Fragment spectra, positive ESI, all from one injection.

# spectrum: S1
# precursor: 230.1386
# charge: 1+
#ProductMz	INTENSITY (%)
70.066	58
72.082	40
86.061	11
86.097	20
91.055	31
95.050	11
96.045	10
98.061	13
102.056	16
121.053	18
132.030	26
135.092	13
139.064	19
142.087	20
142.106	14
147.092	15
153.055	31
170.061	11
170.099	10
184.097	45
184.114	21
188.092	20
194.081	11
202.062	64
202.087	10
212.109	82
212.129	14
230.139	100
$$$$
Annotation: Precursor loses H2O to 212.129, C3H6 to 188.092, C2H6O to 184.097. Fragment formulas: 184.097 C9H14NO3+, 153.055 C8H9O3+, 132.030 C4H6NO4+, 91.055 C7H7+, 72.082 C4H10N+, 70.066 C4H8N+. Ion C11H20NO4+, likely [M+H]+ of C11H19NO4; structure open. RT = 6.7 min

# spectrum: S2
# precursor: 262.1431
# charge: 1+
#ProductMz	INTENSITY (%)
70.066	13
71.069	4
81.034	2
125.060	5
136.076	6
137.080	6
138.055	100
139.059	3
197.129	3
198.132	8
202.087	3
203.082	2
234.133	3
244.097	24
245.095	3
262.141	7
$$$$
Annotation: Tentative composition C15H20NO3+. RT = 6.7 min

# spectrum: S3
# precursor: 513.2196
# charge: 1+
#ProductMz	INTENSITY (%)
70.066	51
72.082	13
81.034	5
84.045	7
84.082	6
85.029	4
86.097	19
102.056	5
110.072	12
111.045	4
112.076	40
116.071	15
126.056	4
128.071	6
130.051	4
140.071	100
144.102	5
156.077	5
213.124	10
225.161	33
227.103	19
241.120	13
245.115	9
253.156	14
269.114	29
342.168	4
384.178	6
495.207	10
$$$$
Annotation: Low-mass fragments fit 140.071 C7H10NO2+, 112.076 C6H10NO+, 70.066 C4H8N+. No confident formula. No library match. RT = 6.7 min

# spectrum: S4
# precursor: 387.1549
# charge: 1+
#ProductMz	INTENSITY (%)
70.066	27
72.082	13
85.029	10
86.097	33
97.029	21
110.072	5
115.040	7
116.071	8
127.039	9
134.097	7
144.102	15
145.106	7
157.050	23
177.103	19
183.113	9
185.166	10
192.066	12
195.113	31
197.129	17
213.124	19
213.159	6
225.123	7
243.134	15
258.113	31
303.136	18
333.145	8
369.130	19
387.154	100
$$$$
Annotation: Precursor loses C5H7NO3 to 258.113. Low-mass fragments fit 157.050 C7H9O4+, 86.097 C5H12N+, 70.066 C4H8N+. Tentative formulas, best first: C20H23N2O6+ (score 0.68, explains 95%). The first would be C20H22N2O6 as [M+H]+. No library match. RT = 6.7 min

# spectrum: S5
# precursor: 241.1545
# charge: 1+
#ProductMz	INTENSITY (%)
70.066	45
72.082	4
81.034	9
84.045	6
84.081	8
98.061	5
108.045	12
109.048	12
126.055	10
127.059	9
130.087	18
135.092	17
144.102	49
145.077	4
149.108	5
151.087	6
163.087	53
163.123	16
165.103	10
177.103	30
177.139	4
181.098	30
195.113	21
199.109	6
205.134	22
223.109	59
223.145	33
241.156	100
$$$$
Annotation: Precursor loses H2O to 223.145, 2 H2O to 205.134, C2H6O to 195.113. Fragments: 163.087 C9H11N2O+, 144.102 C7H14NO2+, 70.066 C4H8N+. Tentative composition C12H21N2O3+. RT = 6.7 min.
Ranked candidates for C12H20N2O3 [M+H]+: CCC(C)(O)c1cnc(CC(C)C)c(=O)n1O 8%; CC(C)Cc1ncc(CC(C)(O)CO)[nH]c1=O (in silico) 3%; none of these 89%

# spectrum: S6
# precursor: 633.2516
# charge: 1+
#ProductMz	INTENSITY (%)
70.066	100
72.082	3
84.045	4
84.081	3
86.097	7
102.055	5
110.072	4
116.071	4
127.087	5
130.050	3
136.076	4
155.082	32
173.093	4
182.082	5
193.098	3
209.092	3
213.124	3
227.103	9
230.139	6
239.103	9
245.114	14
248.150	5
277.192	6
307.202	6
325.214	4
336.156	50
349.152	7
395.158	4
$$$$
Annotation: Low-mass fragments fit 155.082 C7H11N2O2+, 86.097 C5H12N+, 70.066 C4H8N+. No confident formula. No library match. RT = 6.7 min

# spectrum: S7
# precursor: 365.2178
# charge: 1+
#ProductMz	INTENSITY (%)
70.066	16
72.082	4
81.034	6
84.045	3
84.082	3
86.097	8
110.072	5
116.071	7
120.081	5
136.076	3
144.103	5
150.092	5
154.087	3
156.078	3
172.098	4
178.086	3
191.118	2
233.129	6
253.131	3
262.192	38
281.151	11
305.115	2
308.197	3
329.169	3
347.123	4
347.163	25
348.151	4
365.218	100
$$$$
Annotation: Tentative composition C18H29N4O4+. RT = 6.7 min

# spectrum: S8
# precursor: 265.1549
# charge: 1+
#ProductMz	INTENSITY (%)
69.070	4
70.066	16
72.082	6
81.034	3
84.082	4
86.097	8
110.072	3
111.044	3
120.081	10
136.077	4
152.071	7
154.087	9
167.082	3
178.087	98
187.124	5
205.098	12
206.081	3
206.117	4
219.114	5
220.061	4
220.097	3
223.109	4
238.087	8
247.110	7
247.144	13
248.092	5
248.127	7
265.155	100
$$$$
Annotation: Tentative composition C14H21N2O3+. RT = 6.7 min

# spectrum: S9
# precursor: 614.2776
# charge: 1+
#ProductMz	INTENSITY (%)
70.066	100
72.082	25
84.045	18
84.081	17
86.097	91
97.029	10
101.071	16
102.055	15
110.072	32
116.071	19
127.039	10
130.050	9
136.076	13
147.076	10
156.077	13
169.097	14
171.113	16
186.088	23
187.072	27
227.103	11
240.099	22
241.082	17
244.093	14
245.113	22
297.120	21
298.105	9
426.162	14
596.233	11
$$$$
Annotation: Low-mass fragments fit 110.072 C5H8N3+, 86.097 C5H12N+, 70.066 C4H8N+. No confident formula. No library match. RT = 6.8 min

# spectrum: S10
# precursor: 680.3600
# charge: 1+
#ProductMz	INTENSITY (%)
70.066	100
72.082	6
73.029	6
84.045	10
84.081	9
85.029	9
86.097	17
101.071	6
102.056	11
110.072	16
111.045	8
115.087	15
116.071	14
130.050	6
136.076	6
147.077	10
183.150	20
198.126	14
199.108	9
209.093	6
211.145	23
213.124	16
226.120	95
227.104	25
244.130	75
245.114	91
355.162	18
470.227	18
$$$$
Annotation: Low-mass fragments fit 110.072 C5H8N3+, 86.097 C5H12N+, 70.066 C4H8N+. No confident formula. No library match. RT = 6.8 min

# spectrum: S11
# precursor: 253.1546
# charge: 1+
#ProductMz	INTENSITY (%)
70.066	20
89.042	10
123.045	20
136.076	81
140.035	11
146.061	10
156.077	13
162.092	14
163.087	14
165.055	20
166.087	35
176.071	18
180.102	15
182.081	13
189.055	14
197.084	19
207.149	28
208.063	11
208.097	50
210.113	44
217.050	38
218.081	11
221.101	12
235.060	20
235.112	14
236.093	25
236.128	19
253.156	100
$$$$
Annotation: Precursor loses C2H7N to 208.097, CH2O2 to 207.149, C3H9NO2 to 162.092. Tentative composition C13H21N2O3+. RT = 6.8 min

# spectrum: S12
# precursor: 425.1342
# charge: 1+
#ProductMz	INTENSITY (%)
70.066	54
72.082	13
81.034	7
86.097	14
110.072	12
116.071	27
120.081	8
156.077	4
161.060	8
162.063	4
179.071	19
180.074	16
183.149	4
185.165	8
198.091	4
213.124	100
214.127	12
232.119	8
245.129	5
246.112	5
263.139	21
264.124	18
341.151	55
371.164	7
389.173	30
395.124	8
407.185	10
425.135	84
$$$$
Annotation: Tentative formulas, best first: C22H21N2O7+ (score 0.53, explains 70%). The first would be C22H20N2O7 as [M+H]+. If C22H21N2O7+: assigned ions: 341.151 C19H21N2O4+, 179.071 C10H11O3+, 116.071 C5H10NO2+, 70.066 C4H8N+. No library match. RT = 6.8 min

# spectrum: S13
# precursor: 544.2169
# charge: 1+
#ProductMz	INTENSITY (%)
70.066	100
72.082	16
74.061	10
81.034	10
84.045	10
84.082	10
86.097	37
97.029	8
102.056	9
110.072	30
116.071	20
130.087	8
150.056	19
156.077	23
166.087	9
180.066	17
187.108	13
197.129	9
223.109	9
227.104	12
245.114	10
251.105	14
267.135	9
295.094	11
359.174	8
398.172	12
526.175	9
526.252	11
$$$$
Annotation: Low-mass fragments fit 110.072 C5H8N3+, 86.097 C5H12N+, 70.066 C4H8N+. No confident formula. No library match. RT = 6.8 min

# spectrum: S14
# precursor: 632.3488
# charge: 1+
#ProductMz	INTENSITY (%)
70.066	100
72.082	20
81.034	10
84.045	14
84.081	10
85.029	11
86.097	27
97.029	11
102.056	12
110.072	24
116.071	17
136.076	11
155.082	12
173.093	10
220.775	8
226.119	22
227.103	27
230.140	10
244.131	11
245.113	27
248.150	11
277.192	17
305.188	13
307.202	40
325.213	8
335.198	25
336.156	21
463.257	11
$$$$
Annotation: Low-mass fragments fit 110.072 C5H8N3+, 86.097 C5H12N+, 70.066 C4H8N+. No confident formula. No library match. RT = 6.8 min

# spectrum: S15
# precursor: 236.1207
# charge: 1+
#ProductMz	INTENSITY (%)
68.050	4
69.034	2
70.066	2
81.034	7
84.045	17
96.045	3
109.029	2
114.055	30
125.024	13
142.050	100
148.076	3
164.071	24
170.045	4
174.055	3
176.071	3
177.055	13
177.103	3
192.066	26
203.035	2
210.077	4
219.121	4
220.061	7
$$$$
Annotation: No confident formula. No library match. RT = 6.8 min

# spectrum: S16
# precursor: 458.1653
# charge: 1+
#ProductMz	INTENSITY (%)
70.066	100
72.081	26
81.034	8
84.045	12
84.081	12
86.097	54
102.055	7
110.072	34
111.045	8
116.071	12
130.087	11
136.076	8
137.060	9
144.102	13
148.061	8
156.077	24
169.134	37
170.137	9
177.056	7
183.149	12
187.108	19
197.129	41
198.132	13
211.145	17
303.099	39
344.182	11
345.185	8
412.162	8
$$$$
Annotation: Tentative composition C20H28NO11+. This ion alone may not settle the call. RT = 6.8 min

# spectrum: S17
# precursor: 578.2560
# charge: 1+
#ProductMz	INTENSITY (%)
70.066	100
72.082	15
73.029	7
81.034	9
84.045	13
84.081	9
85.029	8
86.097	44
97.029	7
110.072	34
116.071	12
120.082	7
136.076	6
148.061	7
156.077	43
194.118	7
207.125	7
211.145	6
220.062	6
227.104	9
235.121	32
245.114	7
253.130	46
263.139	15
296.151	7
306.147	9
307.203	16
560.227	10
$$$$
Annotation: Assigned ions: 253.130 C11H17N4O3+, 156.077 C6H10N3O2+, 86.097 C5H12N+, 70.066 C4H8N+. Tentative composition C25H36N7O9+. RT = 6.8 min

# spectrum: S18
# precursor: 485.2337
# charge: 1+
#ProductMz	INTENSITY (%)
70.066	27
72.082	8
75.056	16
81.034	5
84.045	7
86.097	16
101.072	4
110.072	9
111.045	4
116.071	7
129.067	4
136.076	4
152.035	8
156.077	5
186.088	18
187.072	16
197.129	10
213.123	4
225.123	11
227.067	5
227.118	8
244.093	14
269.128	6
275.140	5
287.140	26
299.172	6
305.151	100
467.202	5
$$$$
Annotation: Low-mass fragments fit 86.097 C5H12N+, 75.056 C2H7N2O+, 70.066 C4H8N+. No confident formula. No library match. RT = 6.8 min

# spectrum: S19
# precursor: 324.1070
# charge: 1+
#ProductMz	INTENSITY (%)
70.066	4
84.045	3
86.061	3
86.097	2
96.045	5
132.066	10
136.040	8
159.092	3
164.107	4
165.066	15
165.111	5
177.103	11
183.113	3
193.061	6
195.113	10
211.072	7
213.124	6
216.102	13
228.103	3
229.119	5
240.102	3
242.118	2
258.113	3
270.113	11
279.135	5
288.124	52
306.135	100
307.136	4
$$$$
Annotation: Tentative composition C15H18NO7+. This ion alone may not settle the call. Some main peaks are unassigned, so the spectrum may be mixed. RT = 6.8 min

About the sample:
Source given for the study: cereal vinegar sediment (food)
Acquired on: Q Exactive HF-X
Material: cereal vinegar sediment
Method: positive mode, HSS T3, Q Exactive HF-X
Extract: 80% methanol
Study: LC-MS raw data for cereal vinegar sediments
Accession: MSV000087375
